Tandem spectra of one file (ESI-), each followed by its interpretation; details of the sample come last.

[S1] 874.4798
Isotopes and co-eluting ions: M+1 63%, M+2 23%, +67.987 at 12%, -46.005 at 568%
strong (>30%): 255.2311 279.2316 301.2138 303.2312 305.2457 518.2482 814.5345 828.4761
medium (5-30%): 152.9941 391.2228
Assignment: Tentative composition C45H74NNaO12P-. This ion alone may not settle the call. Estimated probability 0.55. Eluted at 7.8 min. Collision energy 25.
Assigned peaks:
  305.2457 C20H33O2-
  303.2312 C20H31O2-
  279.2316 C18H31O2-
  255.2311 C16H31O2-

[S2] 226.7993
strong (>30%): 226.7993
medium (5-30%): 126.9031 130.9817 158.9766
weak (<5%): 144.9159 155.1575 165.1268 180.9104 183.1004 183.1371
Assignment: Reads as inorganic or metal-containing ion. Estimated probability 0.80. Eluted at 7.8 min. Collision energy 25.

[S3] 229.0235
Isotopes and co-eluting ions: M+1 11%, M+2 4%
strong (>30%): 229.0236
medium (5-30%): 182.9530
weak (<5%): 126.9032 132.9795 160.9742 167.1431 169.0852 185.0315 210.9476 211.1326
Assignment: Reads as inorganic or metal-containing ion. Estimated probability 0.80. Eluted at 7.8 min. Collision energy 25.

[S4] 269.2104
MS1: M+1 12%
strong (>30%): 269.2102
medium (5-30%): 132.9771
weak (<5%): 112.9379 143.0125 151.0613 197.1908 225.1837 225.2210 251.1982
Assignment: Tentative composition C16H29O3-. Eluted at 7.8 min. Collision energy 25.

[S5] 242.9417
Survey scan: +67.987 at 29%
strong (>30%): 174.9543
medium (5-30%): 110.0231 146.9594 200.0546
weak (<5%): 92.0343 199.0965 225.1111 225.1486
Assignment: Reads as inorganic or metal-containing ion. A better scan would help confirm this. Estimated probability 0.78. Eluted at 7.8 min. Collision energy 25.

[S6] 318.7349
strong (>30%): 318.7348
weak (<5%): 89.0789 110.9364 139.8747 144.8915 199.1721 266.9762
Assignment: Reads as inorganic or metal-containing ion. Estimated probability 0.65. Eluted at 7.8 min. Collision energy 25.

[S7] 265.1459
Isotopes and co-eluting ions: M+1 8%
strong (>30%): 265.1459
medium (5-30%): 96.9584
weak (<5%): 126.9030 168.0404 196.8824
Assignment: Reads as inorganic or metal-containing ion. A better scan would help confirm this. Estimated probability 0.78. Eluted at 7.9 min. Collision energy 25.

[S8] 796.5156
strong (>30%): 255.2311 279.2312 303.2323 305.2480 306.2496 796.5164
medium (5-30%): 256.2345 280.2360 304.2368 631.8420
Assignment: Tentative composition C44H76O10P-. What was isolated is the M+1 isotope of that ion. Eluted at 7.9 min. Collision energy 25.

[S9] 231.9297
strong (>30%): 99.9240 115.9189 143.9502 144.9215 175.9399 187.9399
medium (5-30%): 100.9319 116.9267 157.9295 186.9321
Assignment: Reads as inorganic or metal-containing ion. Estimated probability 0.80. Eluted at 7.9 min. Collision energy 25.

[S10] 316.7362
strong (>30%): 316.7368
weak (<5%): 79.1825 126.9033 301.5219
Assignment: Reads as inorganic or metal-containing ion. A better scan would help confirm this. Estimated probability 0.78. Eluted at 7.9 min. Collision energy 25.

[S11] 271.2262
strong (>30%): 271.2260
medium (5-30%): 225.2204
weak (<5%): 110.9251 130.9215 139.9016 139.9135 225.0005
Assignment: Composition C16H31O3-; not identified further. Eluted at 7.9 min. Collision energy 25.

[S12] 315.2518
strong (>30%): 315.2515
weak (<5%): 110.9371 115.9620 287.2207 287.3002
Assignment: Tentative composition C18H35O4-. Eluted at 8.0 min. Collision energy 25.

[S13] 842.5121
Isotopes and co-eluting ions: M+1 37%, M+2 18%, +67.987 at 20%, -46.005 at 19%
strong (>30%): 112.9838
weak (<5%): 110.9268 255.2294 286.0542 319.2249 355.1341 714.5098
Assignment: Tentative composition C42H78NNaO12P-. This ion alone may not settle the call. Estimated probability 0.52. Eluted at 8.0 min. Collision energy 25.
Assigned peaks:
  112.9838 C2H2NaO4-

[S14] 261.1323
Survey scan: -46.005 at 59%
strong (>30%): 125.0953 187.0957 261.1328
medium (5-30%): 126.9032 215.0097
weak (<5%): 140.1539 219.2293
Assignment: Composition C12H21O6-; not identified further. A better scan would help confirm this. Estimated probability 0.91. Eluted at 8.1 min. Collision energy 25.
Assigned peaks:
  261.1328 C12H21O6- (precursor)
  187.0957 C9H15O4- (C3H6O2 lost)
  125.0953 C8H13O-

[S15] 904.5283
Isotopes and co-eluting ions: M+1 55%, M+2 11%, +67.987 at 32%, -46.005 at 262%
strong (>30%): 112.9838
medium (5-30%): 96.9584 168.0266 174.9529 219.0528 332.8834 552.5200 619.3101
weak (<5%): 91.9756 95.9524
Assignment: Tentative composition C47H78F3NO10P-. This ion alone may not settle the call. Estimated probability 0.78. Eluted at 8.1 min. Collision energy 25.
Assigned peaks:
  168.0266 C5H5F3NO2-

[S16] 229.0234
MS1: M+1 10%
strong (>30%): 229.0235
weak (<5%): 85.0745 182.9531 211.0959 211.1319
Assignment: Reads as inorganic or metal-containing ion. A better scan would help confirm this. Estimated probability 0.78. Eluted at 8.2 min. Collision energy 25.

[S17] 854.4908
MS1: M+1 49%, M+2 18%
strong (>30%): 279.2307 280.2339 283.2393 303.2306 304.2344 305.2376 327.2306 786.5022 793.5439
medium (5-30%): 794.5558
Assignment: Likely the lipid PE 40:8 (C45H74NO8P, [M-H+HCOONa]-). This ion alone may not settle the call. Estimated probability 0.75. Eluted at 8.2 min. Collision energy 25.
Assigned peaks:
  786.5022 C45H73NO8P- (CHNaO2 lost)
  327.2306 C22H31O2-
  303.2306 C20H31O2-
  279.2307 C18H31O2-

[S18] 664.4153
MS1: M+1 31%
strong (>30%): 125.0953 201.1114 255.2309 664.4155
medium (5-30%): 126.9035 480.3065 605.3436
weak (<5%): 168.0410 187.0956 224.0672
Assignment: Ion C33H63NO10P-, likely [M-H]- of C33H64NO10P; structure open. Class: Glycerophospholipids. Estimated probability 0.99. Eluted at 8.3 min. Collision energy 25.
Assigned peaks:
  664.4155 C33H63NO10P- (precursor)
  480.3065 C23H47NO7P-
  255.2309 C16H31O2-
  201.1114 C10H17O4-
  187.0956 C9H15O4-
  125.0953 C8H13O-

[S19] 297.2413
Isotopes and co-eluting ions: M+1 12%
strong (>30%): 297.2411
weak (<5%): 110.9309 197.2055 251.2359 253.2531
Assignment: Composition C18H33O3-; not identified further. Eluted at 8.3 min. Collision energy 25.

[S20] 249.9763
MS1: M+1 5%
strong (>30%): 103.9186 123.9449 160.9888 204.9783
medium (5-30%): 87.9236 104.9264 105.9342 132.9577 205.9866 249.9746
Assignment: Reads as inorganic or metal-containing ion. Estimated probability 0.80. Eluted at 8.4 min. Collision energy 25.

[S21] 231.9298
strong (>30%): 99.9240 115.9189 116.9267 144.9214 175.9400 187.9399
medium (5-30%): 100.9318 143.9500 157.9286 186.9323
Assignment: Reads as inorganic or metal-containing ion. Estimated probability 0.80. Eluted at 8.4 min. Collision energy 25.

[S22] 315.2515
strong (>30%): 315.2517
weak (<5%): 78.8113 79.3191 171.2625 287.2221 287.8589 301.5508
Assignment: Composition C18H35O4-; not identified further. A better scan would help confirm this. Eluted at 8.4 min. Collision energy 25.

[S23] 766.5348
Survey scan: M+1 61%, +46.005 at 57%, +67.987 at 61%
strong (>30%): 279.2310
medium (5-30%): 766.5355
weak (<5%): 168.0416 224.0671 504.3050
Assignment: Ion C43H77NO8P-, likely [M-H]- of C43H78NO8P; structure open. Class: Glycerophospholipids. Estimated probability 0.99. Eluted at 8.4 min. Collision energy 25.
Ranked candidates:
  CCCCCC=CCC=CCCCCCCCC(=O)OCC(COP(=O)(O)OCCN(C)C)OC(=O)CCCCCCCC=CCC=CCCCCC as [M-H]- 20%
  CCCCCC=CCC=CCCCCCCCC(=O)OCC(OC(=O)CCCCCCCC=CCC=CCCCCC)OP(=O)(O)OCC[N+](C)(C)C as [M-H]- 4%
  other 76%
Assigned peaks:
  766.5355 C43H77NO8P- (precursor)
  279.2310 C18H31O2-

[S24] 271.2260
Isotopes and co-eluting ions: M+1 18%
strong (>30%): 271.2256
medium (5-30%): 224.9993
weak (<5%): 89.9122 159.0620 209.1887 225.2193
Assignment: Tentative composition C16H31O3-. Eluted at 8.4 min. Collision energy 25.

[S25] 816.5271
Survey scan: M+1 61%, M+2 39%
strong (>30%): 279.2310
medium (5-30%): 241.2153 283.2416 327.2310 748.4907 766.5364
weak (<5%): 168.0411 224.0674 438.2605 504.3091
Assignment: Tentatively the lipid PC 36:4 (C44H80NO8P, [M+Cl]-). Estimated probability 0.58. Eluted at 8.4 min. Collision energy 25.
Assigned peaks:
  327.2310 C22H31O2-
  283.2416 C21H31-
  279.2310 C18H31O2-
  241.2153 C15H29O2-

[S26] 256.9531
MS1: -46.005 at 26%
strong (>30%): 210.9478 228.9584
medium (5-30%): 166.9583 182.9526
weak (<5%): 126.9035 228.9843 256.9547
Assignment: Reads as inorganic or metal-containing ion. Estimated probability 0.80. Eluted at 8.4 min. Collision energy 25.

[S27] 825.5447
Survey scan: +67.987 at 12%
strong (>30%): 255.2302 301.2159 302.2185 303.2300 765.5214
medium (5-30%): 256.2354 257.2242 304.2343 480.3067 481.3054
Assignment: Composition C45H79NO10P-; not identified further. What was isolated is the M+1 isotope of that ion. Eluted at 8.5 min. Collision energy 25.

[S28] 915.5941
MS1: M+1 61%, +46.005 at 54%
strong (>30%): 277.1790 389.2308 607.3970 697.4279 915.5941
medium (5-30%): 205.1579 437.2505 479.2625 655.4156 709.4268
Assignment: [M-H]- of C56H84O10; a weak lead is CC(C)(C)c1cc(CCC(=O)OCC(CO)(COC(=O)CCc2cc(C(C)(C)C)c(O)c(C(C)(C)C)c2)COC(=O)CCc2cc(C(C)(C)C)c(O)c(C(C)(C)C)c2)cc(C(C)(C)C)c1O or something close to it. Class: Benzene and substituted derivatives. Estimated probability 0.53. Eluted at 8.5 min. Collision energy 25.
Ranked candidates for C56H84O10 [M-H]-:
  CC(C)(C)c1cc(CCC(=O)OCC(CO)(COC(=O)CCc2cc(C(C)(C)C)c(O)c(C(C)(C)C)c2)COC(=O)CCc2cc(C(C)(C)C)c(O)c(C(C)(C)C)c2)cc(C(C)(C)C)c1O 37%
  other 63%
Assigned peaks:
  915.5941 C56H83O10- (precursor)
  709.4268 C42H61O9-
  697.4279 C41H61O9-
  655.4156 C39H59O8-
  607.3970 C38H55O6-
  479.2625 C26H39O8-
  437.2505 C24H37O7-
  389.2308 C23H33O5-
  277.1790 C17H25O3-
  205.1579 C14H21O-

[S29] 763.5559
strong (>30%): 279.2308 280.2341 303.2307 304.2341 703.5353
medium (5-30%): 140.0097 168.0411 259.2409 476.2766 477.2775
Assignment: Tentatively the lipid SM 34:1;O3 (C39H79N2O7P, [M+HCOO]-). Estimated probability 0.63. The spectrum may be mixed. Eluted at 8.5 min. Collision energy 25.
Assigned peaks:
  703.5353 C38H76N2O7P- (C2H4O2 lost)
  303.2307 C20H31O2-
  279.2308 C18H31O2-
  259.2409 C19H31-
  168.0411 C4H11NO4P-

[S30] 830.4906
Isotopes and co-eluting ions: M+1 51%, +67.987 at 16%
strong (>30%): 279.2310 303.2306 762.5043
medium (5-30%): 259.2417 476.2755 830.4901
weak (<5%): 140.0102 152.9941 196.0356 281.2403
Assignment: Likely the lipid PE 38:6 (C43H74NO8P, [M-H+HCOONa]-). This ion alone may not settle the call. Estimated probability 0.84. Eluted at 8.5 min. Collision energy 25.
Assigned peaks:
  830.4901 C44H74NNaO10P- (precursor)
  762.5043 C43H73NO8P- (CHNaO2 lost)
  303.2306 C20H31O2-
  279.2310 C18H31O2-
  259.2417 C19H31-

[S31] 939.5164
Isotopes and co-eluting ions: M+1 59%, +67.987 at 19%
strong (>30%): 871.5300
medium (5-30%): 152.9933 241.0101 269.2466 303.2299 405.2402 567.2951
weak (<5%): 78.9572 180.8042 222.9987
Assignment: Tentatively the lipid PI 37:4 (C46H81O13P, [M-H+HCOONa]-). This ion alone may not settle the call. Estimated probability 0.66. Eluted at 8.5 min. Collision energy 25.
Assigned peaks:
  871.5300 C46H80O13P- (CHNaO2 lost)
  405.2402 C27H33O3-
  303.2299 C20H31O2-
  269.2466 C17H33O2-

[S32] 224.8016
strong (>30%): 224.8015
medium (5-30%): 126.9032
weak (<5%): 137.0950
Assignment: Reads as inorganic or metal-containing ion. A better scan would help confirm this. Estimated probability 0.78. Eluted at 8.5 min. Collision energy 25.

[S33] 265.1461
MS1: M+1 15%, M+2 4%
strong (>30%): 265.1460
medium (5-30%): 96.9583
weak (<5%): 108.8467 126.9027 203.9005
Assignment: Composition C12H25O4S-; not identified further. A better scan would help confirm this. Eluted at 8.5 min. Collision energy 25.

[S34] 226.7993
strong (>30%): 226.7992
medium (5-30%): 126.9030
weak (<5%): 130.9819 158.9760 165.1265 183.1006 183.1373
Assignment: Reads as inorganic or metal-containing ion. Estimated probability 0.80. Eluted at 8.5 min. Collision energy 25.

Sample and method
Mass spectrometer: Thermo Q Exactive Plus Orbitrap
Study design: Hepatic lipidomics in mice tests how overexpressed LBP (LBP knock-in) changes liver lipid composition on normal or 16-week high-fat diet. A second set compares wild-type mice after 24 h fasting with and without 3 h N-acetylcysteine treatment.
Run type: pooled QC
Method: negative mode, reversed phase C18
Sample: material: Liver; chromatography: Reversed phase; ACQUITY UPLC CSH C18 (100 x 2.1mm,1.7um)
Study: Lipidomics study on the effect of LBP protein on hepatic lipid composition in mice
